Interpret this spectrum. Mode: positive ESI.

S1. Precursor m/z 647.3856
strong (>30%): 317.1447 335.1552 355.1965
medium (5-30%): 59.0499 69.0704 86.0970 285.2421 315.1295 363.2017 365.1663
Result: Low-mass fragments fit 86.0970 C5H12N+, 69.0704 C5H9+, 59.0499 C3H7O+. No confident formula. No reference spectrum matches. It comes off at 65.7 min.

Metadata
Source: Bathymodiolus azoricus
Acquired on: Q Exactive
Preparation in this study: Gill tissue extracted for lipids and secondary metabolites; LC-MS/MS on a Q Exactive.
Sample: material: gill tissue
Title: Bathymodiolus comp
